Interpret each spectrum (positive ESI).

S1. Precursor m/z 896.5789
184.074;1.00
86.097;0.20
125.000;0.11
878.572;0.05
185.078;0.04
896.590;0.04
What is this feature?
Likely the lipid PC 44:11;O (C52H82NO9P, [M+H]+). tR 6.6 min.
Assigned peaks: 896.590 C52H83NO9P+ (precursor) | 878.572 C52H81NO8P+ (loss of H2O) | 125.000 C2H6O4P+ | 86.097 C5H12N+

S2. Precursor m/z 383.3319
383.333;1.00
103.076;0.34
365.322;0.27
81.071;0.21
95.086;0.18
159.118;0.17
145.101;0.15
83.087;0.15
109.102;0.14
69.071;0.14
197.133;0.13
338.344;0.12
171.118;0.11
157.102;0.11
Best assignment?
Composition C27H43O+; not identified further. Class: Steroids and steroid derivatives. tR 6.6 min.
Assigned peaks: 383.333 C27H43O+ (precursor) | 365.322 C27H41+ (loss of H2O) | 197.133 C15H17+ | 171.118 C13H15+ | 159.118 C12H15+ | 157.102 C12H13+ | 145.101 C11H13+ | 109.102 C8H13+ | 95.086 C7H11+ | 83.087 C6H11+ | 81.071 C6H9+ | 69.071 C5H9+

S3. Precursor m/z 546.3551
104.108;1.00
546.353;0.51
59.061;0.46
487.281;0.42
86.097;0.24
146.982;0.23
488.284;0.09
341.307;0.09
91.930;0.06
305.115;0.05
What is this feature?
Likely formula C26H54NO7P ([M+Na]+, ion C26H54NNaO7P+). tR 6.6 min.
Assigned peaks: 546.353 C26H54NNaO7P+ (precursor) | 487.281 C23H45NaO7P+ (loss of C3H9N) | 341.307 C21H41O3+ | 305.115 C11H23NaO6P+ | 146.982 C2H5NaO4P+ | 104.108 C5H14NO+ | 86.097 C5H12N+

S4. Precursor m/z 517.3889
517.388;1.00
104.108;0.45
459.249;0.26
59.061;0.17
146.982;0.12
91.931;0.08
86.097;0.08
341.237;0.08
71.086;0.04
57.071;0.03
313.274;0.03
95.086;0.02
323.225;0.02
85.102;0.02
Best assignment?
Small ions: 104.108 C5H14NO+, 95.086 C7H11+, 86.097 C5H12N+, 71.086 C5H11+, 59.061 C2H7N2+, 57.071 C4H9+. Commonly read as 104.108 (choline), 86.097 (leucine or isoleucine immonium), though other structures fit. No confident formula. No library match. tR 6.6 min.

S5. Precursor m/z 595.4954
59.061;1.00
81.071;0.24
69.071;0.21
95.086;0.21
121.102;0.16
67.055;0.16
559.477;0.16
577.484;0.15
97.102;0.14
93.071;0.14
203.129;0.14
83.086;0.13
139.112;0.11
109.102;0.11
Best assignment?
Best ion formula, uncertain: C36H67O6+. tR 6.6 min.
Assigned peaks: 577.484 C36H65O5+ (loss of H2O) | 559.477 C36H63O4+ (loss of 2 H2O) | 203.129 C10H19O4+ | 139.112 C9H15O+ | 121.102 C9H13+ | 109.102 C8H13+ | 97.102 C7H13+ | 95.086 C7H11+ | 93.071 C7H9+ | 83.086 C6H11+ | 81.071 C6H9+ | 69.071 C5H9+ | 67.055 C5H7+

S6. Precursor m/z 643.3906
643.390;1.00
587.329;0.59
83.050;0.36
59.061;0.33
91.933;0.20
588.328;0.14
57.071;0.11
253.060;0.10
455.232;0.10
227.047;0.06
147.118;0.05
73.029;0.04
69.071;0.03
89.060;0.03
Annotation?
Losses from the precursor: C4H8 to 587.329. Small ions: 147.118 C11H15+, 89.060 C4H9O2+, 73.029 C3H5O2+, 69.071 C5H9+, 59.061 C2H7N2+, 57.071 C4H9+. No confident formula. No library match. tR 6.6 min.

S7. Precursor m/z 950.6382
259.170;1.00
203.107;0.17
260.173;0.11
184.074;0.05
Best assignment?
Best ion formula, uncertain: C56H88NO11+. tR 6.6 min.
Assigned peaks: 259.170 C17H23O2+ | 203.107 C13H15O2+

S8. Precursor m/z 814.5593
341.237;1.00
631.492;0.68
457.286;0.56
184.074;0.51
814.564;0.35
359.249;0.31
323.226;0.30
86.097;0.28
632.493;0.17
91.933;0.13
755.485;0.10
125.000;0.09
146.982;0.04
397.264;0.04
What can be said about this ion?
Tentatively the lipid PC 34:1;O2 (C42H82NO10P, [M+Na]+). tR 6.6 min.
Assigned peaks: 814.564 C42H82NNaO10P+ (precursor) | 755.485 C39H73NaO10P+ (loss of C3H9N) | 323.226 C19H31O4+ | 146.982 C2H5NaO4P+ | 86.097 C5H12N+

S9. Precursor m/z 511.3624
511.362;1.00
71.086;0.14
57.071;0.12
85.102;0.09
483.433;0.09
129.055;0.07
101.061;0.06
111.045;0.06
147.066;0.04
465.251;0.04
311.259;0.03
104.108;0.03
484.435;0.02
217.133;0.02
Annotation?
Small ions: 104.108 C5H14NO+, 85.102 C6H13+, 71.086 C5H11+, 57.071 C4H9+. Commonly read as 104.108 (choline), though other structures fit. No confident formula. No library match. tR 6.6 min.

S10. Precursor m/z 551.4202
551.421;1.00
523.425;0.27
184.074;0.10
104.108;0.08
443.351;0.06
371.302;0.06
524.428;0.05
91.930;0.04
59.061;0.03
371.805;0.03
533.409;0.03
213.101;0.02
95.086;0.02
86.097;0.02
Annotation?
Best ion formula, uncertain: C28H60N2O6P+. tR 6.6 min.
Assigned peaks: 551.421 C28H60N2O6P+ (precursor) | 533.409 C28H58N2O5P+ (loss of H2O) | 523.425 C27H60N2O5P+ (loss of CO) | 213.101 C6H18N2O4P+ | 104.108 C5H14NO+ | 95.086 C7H11+ | 86.097 C5H12N+ | 59.061 C2H7N2+
Possible structures for C28H59N2O6P [M+H]+ (probability): 17% CCCCCCCCCCCCCCCCCC(=O)NCC(COP(=O)([O-])OCC[N+](C)(C)C)OCC | 83% something else

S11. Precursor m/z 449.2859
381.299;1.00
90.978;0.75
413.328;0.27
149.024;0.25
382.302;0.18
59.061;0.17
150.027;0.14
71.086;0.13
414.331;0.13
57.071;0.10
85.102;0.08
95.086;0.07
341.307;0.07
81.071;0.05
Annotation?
Small ions: 95.086 C7H11+, 85.102 C6H13+, 81.071 C6H9+, 71.086 C5H11+, 59.061 C2H7N2+, 57.071 C4H9+. No confident formula. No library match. tR 6.7 min.

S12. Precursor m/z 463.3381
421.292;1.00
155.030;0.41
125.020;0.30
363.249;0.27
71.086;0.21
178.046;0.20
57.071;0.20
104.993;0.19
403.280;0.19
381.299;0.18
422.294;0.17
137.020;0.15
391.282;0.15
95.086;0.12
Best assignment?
Losses from the precursor: C3H6 to 421.292. Small ions: 95.086 C7H11+, 71.086 C5H11+, 57.071 C4H9+. No confident formula. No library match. tR 6.7 min.

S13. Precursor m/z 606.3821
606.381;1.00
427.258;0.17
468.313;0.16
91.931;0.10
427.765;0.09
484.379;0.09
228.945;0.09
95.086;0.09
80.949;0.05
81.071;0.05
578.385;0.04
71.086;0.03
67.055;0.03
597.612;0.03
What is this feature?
Small ions: 95.086 C7H11+, 81.071 C6H9+, 71.086 C5H11+, 67.055 C5H7+. No confident formula. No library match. tR 6.7 min.

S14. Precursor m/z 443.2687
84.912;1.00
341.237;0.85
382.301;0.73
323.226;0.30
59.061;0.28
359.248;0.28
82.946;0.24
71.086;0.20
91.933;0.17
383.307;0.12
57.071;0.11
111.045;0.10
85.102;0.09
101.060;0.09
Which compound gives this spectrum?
Small ions: 85.102 C6H13+, 71.086 C5H11+, 59.061 C2H7N2+, 57.071 C4H9+. No confident formula. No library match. tR 6.7 min.

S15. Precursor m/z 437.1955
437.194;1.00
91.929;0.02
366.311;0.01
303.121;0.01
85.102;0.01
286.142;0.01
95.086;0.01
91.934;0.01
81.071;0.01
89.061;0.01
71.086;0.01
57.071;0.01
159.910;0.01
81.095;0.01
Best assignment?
Best ion formula, uncertain: C24H30NaO6+. This spectrum alone may not be enough to confirm it. tR 6.7 min.
Assigned peaks: 437.194 C24H30NaO6+ (precursor) | 303.121 C15H20NaO5+ | 95.086 C7H11+ | 85.102 C6H13+ | 81.071 C6H9+ | 71.086 C5H11+ | 57.071 C4H9+
Possible structures for C24H30O6 [M+Na]+ (probability): 13% Dimethyldibenzylidene sorbitol, Cc1ccc(C2OC3COC(c4ccc(C)c(C)c4)OC3C(C(O)CO)O2)cc1C | 87% something else

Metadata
Species: Homo sapiens
MS platform: Q-Exactive
Preparation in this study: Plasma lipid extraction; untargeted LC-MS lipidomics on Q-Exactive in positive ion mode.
Material: plasma
Method: positive mode LC-MS, Q-Exactive
Clinical group: normal control
Data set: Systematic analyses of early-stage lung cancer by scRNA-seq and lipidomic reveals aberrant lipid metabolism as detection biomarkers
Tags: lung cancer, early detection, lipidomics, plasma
